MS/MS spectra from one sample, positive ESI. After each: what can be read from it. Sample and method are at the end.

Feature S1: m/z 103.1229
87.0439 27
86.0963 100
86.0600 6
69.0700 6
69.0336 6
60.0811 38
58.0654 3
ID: Neutral losses: NH3 to 86.0963. [M+H]+ of C5H14N2; best candidate, uncertain: Cadaverine, NCCCCCN. Class: Organonitrogen compounds. Retention 15 s.
Possible structures for C5H14N2 [M+H]+ (probability): Cadaverine, NCCCCCN: 0.68; other: 0.32

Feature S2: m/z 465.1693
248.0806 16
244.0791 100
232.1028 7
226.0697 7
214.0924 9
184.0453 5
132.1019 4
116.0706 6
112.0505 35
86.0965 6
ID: Ion formula probably C16H30N2NaO12+. Retention 20 s.

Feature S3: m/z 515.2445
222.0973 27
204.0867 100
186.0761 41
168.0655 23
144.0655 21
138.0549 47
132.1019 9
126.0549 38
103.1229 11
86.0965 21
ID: Ion C20H39N2O13+, likely [M+NH4]+ of C20H35NO13; structure open. Class: Organooxygen compounds. Retention 21 s.
Possible structures (probability): CC(=O)NC1C(OC2C(O)C(CO)OC(OCCCCCC(=O)O)C2O)OC(CO)C(O)C1O as [M+NH4]+: 0.14; CC(=O)NC1C(OCCOCCOCCN)OC(CO)C(OC2OC(CO)C(O)C(O)C2O)C1O as [M+H]+: 0.09; CC(=O)NC1C(O)OC(CO)C(OC2OC(COCCOCCOCCN)C(O)C(O)C2O)C1O as [M+H]+: 0.05; other: 0.72

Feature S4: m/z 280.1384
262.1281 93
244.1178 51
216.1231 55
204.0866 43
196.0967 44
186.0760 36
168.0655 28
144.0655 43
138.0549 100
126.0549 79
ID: Neutral losses: H2O to 262.1281, 2 H2O to 244.1178, CH2O2 + H2O to 216.1231. Ion C11H22NO7+, likely [M+H]+ of C11H21NO7; structure open. A better scan would help confirm this. Retention 22 s.
Possible structures for C11H21NO7 [M+H]+ (probability): CC(C)C(NCC(=O)C(O)C(O)C(O)CO)C(=O)O: 0.06; CC(C)C(NC(C=O)C(O)C(O)C(O)CO)C(=O)O: 0.04; N-(1-deoxy-fructopyranos-1-yl)-valine betaine, CC(C)C(NCC1(O)OCC(O)C(O)C1O)C(=O)O: 0.04; N-(1-Deoxy-1-fructosyl)valine, CC(C)C(NCC1(O)OC(CO)C(O)C1O)C(=O)O: 0.03; other: 0.83

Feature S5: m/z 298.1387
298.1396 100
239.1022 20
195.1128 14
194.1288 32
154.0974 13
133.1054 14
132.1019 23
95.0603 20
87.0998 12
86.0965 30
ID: Neutral losses: C8H13NO5 to 95.0603. By mass alone: 132.1019 C6H14NO2+, 95.0603 C5H7N2+, 86.0965 C5H12N+. Commonly read as 86.0965 (leucine or isoleucine immonium), though other structures fit. Ranked ion formulas (unconfirmed): C13H20N3O5+, score 0.79. The first would be C13H19N3O5 as [M+H]+. Retention 23 s.

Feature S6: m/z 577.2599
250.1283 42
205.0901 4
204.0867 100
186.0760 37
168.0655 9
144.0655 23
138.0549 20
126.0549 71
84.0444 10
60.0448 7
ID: By mass alone: 144.0655 C6H10NO3+, 138.0549 C7H8NO2+, 126.0549 C6H8NO2+. Ranked ion formulas (unconfirmed): C25H41N2O13+, score 0.51. Retention 26 s.

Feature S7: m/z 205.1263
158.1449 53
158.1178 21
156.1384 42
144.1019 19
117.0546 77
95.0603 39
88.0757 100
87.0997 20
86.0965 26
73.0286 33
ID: The ion is C9H18NO4+. What was isolated is the M+1 isotope of that ion. Retention 27 s.

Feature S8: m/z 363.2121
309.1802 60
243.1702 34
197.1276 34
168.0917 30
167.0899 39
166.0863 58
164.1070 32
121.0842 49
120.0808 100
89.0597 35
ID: Neutral losses: 3 H2O to 309.1802. Ion C16H31N2O7+, likely [M+H]+ of C16H30N2O7; structure open. A better scan would help confirm this. Retention 30 s.

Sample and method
Organism: Homo sapiens
MS platform: Q Exactive
Study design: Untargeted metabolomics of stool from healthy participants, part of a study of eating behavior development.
Clinical group: healthy
Method: C18 RP-UHPLC, Q Exactive, positive mode
Extract: ethanol-water (9:1)
Material: stool
Dataset: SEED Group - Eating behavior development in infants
